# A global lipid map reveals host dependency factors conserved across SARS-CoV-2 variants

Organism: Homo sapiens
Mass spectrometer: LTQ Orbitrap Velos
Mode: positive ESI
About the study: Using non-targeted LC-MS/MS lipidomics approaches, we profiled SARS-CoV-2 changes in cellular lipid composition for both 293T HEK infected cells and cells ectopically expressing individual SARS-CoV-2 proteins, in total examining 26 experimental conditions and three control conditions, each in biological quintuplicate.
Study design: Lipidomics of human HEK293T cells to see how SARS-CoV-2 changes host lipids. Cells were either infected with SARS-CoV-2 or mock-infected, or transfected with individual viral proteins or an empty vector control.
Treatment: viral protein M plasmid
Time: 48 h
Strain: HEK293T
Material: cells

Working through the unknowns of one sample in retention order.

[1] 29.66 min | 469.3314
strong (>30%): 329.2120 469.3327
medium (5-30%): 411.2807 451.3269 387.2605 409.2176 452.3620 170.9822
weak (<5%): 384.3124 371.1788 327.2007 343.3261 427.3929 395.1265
Ion formula probably C28H46NaO4+. This scan alone may not settle the call.
Fragment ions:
  329.2120 = C21H29O3+
  469.3327 = precursor

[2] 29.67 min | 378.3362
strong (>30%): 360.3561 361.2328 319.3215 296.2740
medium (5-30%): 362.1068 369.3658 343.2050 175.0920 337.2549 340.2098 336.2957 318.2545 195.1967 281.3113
Ion formula probably C22H45NNaO2+. This ion alone may not settle the call. Much of the strong signal is not assigned to this ion.

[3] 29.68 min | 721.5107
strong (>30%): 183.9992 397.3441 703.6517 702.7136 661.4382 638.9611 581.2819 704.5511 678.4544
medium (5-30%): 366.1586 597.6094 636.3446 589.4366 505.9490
No confident formula. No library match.

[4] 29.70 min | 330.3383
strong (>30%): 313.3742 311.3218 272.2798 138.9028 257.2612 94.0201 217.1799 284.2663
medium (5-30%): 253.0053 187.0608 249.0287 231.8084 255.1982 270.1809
The ion is C20H44NO2+. Much of the strong signal is not assigned to this ion.

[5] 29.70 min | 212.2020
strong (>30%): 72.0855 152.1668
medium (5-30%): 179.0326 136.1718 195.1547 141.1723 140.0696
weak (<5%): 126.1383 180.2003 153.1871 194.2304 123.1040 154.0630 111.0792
The ion is C13H26NO+. This scan alone may not settle the call. Much of the strong signal is not assigned to this ion.

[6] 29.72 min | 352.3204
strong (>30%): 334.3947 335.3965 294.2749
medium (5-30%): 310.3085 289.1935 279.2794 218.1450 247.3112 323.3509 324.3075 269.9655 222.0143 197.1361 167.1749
The ion is C20H43NNaO2+. This ion alone may not settle the call. Much of the strong signal is not assigned to this ion.

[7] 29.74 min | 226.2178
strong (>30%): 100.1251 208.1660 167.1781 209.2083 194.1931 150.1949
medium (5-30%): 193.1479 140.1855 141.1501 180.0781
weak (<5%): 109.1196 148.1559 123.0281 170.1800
Ion formula probably C14H28NO+. Much of the strong signal is not assigned to this ion.

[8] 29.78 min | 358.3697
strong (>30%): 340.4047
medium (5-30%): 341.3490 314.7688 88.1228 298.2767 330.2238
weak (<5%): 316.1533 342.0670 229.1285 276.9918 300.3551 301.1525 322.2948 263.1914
Ion formula probably C22H48NO2+.

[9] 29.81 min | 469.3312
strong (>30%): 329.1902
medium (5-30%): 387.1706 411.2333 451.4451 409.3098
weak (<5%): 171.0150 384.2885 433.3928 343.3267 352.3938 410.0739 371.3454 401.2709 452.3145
Ion formula probably C28H46NaO4+. This scan alone may not settle the call. Much of the strong signal is not assigned to this ion.

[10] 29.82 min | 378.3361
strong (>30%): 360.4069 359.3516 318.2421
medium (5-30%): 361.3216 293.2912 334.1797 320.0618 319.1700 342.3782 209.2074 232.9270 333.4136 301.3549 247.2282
Ion formula probably C22H45NNaO2+. This ion alone may not settle the call. Much of the strong signal is not assigned to this ion.

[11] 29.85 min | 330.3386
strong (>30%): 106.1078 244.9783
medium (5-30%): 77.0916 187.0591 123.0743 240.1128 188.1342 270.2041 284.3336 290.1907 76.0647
Ion formula probably C20H44NO2+. Much of the strong signal is not assigned to this ion.

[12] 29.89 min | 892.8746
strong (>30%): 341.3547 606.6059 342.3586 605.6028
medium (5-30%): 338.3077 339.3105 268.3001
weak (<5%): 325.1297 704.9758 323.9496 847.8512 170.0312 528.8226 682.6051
Ion formula probably C57H114NO5+. This scan alone may not settle the call. Much of the strong signal is not assigned to this ion.

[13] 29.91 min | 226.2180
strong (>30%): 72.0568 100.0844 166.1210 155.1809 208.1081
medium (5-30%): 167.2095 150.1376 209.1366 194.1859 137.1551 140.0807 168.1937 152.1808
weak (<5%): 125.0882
Ion formula probably C14H28NO+. This scan alone may not settle the call. Much of the strong signal is not assigned to this ion.

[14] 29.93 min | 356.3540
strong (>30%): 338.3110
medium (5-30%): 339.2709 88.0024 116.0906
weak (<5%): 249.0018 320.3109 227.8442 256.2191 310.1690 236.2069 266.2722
Ion formula probably C22H46NO2+. Much of the strong signal is not assigned to this ion.

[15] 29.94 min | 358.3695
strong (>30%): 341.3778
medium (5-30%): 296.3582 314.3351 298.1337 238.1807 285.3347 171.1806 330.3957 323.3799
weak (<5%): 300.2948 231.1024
Ion formula probably C22H48NO2+. Much of the strong signal is not assigned to this ion.

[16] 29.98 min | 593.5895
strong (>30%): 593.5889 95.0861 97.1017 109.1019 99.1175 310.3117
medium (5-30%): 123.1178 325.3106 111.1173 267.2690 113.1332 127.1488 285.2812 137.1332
Ion formula probably C39H77O3+. This scan alone may not settle the call.
Fragment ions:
  95.0861 = C7H11+
  97.1017 = C7H13+
  99.1175 = C7H15+
  109.1019 = C8H13+
  111.1173 = C8H15+
  113.1332 = C8H17+
  123.1178 = C9H15+
  127.1488 = C9H19+
  137.1332 = C10H17+
  267.2690 = C18H35O+
  285.2812 = C18H37O2+
  593.5889 = precursor

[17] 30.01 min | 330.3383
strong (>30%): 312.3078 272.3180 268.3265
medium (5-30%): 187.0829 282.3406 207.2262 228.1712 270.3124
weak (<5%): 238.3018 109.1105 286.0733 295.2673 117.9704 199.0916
Ion formula probably C20H44NO2+. Much of the strong signal is not assigned to this ion.

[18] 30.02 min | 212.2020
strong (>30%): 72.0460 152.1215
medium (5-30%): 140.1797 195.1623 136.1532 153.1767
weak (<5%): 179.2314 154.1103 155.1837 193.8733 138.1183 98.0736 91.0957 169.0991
Ion formula probably C13H26NO+. Much of the strong signal is not assigned to this ion.

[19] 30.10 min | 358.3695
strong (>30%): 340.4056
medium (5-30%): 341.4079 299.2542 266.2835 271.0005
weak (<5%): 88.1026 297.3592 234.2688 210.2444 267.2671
Ion formula probably C22H48NO2+.

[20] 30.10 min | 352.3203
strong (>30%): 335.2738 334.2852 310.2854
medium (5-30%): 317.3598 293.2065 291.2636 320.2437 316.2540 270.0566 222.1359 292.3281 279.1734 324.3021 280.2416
Ion formula probably C20H43NNaO2+. This ion alone may not settle the call. Much of the strong signal is not assigned to this ion.

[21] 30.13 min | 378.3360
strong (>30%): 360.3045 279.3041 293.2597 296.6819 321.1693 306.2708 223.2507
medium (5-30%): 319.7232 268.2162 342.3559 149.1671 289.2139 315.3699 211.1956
The ion is C22H45NNaO2+. This ion alone may not settle the call. Much of the strong signal is not assigned to this ion.

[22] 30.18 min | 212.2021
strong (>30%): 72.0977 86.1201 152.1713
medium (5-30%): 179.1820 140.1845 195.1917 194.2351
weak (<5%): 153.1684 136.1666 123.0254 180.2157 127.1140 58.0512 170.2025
The ion is C13H26NO+. This scan alone may not settle the call. Much of the strong signal is not assigned to this ion.

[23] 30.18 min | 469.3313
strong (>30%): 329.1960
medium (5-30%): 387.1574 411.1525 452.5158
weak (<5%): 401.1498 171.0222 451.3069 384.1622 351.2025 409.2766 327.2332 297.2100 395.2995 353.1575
Ion formula probably C28H46NaO4+. This scan alone may not settle the call. Much of the strong signal is not assigned to this ion.

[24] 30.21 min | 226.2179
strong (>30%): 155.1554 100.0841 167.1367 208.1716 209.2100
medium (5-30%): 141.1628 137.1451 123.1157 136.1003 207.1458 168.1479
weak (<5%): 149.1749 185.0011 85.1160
Ion formula probably C14H28NO+. This scan alone may not settle the call. Much of the strong signal is not assigned to this ion.

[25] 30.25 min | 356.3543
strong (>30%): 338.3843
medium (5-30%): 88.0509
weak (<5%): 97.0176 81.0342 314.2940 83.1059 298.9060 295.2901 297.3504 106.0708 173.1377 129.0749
Ion formula probably C22H46NO2+. Much of the strong signal is not assigned to this ion.

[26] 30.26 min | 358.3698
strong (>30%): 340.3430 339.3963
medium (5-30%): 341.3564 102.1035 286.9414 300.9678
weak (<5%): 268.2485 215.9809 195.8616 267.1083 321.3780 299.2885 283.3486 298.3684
Ion formula probably C22H48NO2+.

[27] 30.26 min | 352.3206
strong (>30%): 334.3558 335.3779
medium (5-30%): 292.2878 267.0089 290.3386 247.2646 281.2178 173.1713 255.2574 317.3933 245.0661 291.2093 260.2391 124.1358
The ion is C20H43NNaO2+. This ion alone may not settle the call. Much of the strong signal is not assigned to this ion.

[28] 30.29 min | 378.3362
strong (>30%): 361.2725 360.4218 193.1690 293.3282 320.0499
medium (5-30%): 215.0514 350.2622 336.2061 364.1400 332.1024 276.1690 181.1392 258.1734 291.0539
The ion is C22H45NNaO2+. This ion alone may not settle the call. Much of the strong signal is not assigned to this ion.

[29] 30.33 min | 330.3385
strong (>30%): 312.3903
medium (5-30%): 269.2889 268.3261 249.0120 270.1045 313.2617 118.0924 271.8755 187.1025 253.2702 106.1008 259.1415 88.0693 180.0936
Ion formula probably C20H44NO2+. Much of the strong signal is not assigned to this ion.
